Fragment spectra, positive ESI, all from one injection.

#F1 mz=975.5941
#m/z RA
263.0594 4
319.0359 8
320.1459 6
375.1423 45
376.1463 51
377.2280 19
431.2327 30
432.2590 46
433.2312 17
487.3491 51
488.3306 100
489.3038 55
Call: Ion formula probably C58H87O8P2+. The selected precursor is its M+2 isotope peak. Estimated probability 0.59. RT = 634 s

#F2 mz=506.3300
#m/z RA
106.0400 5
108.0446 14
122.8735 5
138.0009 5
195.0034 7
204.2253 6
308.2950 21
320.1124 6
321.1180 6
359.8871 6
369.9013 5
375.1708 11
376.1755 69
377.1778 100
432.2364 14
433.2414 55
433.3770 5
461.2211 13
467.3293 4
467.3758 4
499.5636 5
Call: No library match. Formula: undetermined. Small ions: 108.0446 C6H6NO+, 106.0400 C5H4N3+. RT = 621 s

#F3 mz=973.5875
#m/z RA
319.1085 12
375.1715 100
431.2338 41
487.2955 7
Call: Ion formula probably C58H87O8P2+. Estimated probability 0.83. RT = 691 s.
Possible structures for C29H43O4P [2M+H]+ (probability): CC(C)(C)c1cc2c(c(C(C)(C)C)c1)OP(=O)(O)Oc1c(cc(C(C)(C)C)cc1C(C)(C)C)C2 (0.30); other (0.70)

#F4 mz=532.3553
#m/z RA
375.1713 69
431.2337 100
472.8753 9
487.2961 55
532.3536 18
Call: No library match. Formula candidates: C31H51NO4P+ (77% of fragment height). The first would be C31H50NO4P as [M+H]+. Precursor loses C2H7N to 487.2961. RT = 609 s

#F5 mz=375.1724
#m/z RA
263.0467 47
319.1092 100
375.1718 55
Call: Fragments: 319.1092 C17H20O4P+, 263.0467 C13H12O4P+. Ion formula probably C21H28O4P+. Estimated probability 0.58. RT = 611 s

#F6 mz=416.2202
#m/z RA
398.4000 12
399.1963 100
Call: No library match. Formula candidates: C19H34N3O5S+ (49% of fragment height); C27H30NO3+ (40% of fragment height). RT = 635 s

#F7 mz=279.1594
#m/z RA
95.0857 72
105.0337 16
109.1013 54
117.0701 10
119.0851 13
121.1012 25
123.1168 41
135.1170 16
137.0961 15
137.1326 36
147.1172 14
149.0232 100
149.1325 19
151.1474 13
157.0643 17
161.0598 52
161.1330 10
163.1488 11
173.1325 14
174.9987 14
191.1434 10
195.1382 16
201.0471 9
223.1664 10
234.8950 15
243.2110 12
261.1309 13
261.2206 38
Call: Assigned ions: 149.0232 C8H5O3+, 109.1013 C8H13+, 95.0857 C7H11+. Ion C16H23O4+, likely [M+H]+ of C16H22O4; structure open. Class: Benzene and substituted derivatives. Estimated probability 0.91. RT = 614 s.
Possible structures for C16H22O4 [M+H]+ (probability): Dibutyl phthalate, CCCCOC(=O)c1ccccc1C(=O)OCCCC (0.30); Diisobutyl phthalate, CC(C)COC(=O)c1ccccc1C(=O)OCC(C)C (0.10); MEHP, CCCCC(CC)COC(=O)c1ccccc1C(=O)O (0.04); other (0.56)

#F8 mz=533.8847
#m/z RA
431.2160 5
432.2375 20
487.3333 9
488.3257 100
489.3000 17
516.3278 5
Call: Reads as inorganic or metal-containing ion. A better scan would help confirm this. Estimated probability 0.78. RT = 614 s

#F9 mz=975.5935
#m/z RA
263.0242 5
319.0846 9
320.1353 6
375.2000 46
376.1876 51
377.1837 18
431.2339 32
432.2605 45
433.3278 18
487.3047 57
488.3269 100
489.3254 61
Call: Ion formula probably C58H87O8P2+. The selected precursor is its M+2 isotope peak. RT = 696 s

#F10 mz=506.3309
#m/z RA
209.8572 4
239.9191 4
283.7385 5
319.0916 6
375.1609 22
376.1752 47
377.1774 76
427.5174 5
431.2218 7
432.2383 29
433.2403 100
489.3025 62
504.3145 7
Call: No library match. Formula candidates: C29H48NO4S+ (43% of fragment height). RT = 680 s

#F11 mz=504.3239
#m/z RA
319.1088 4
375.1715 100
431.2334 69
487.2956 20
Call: Peaks explained: 431.2334 C25H36O4P+, 375.1715 C21H28O4P+. Ion formula probably C29H47NO4P+. Estimated probability 0.59. RT = 652 s.
Possible structures for C29H43O4P [M+NH4]+ (probability): CC(C)(C)c1cc2c(c(C(C)(C)C)c1)OP(=O)(O)Oc1c(cc(C(C)(C)C)cc1C(C)(C)C)C2 (0.29); other (0.71)

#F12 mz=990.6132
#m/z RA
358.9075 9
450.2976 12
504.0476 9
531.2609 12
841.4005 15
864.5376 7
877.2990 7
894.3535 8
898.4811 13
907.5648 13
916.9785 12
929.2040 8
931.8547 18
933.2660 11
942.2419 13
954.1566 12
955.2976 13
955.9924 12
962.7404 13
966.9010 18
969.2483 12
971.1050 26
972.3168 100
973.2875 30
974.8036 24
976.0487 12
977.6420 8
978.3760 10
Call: Ion formula probably C58H90NO8P2+. Another ion of the same compound would help confirm this. Much of the strong signal is not assigned to this ion. RT = 642 s

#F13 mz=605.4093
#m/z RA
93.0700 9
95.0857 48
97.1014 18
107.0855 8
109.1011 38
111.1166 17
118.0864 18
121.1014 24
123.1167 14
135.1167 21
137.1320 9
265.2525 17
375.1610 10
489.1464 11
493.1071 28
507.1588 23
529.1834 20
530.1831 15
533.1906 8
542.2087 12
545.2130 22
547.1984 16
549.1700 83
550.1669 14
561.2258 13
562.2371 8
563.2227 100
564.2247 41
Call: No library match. Formula: undetermined. Small ions: 121.1014 C9H13+, 109.1011 C8H13+, 95.0857 C7H11+. RT = 693 s

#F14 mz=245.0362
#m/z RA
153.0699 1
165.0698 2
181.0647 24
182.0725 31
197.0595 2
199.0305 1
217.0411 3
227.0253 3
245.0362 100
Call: Ion formula probably C14H10ClO2+. Estimated probability 0.66. RT = 670 s

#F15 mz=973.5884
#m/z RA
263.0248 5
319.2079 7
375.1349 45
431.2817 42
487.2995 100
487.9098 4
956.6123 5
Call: Ion formula probably C58H87O8P2+. A better scan would help confirm this. Estimated probability 0.82. RT = 631 s

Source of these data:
Organism or sample type: Homo sapiens
Acquired on: LTQ Orbitrap Velos
Sample: method: lipidomics LC-MS/MS, positive mode, C18 column, LTQ Orbitrap Velos; time: 48 h; extract: MPLEx chloroform/methanol, organic phase (lipids); material: cultured lung cells, lipid extract; strain: Calu-3; treatment: mock infection
Study: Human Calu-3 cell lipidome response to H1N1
Tags: omics, lipidomics, H7N9
Repository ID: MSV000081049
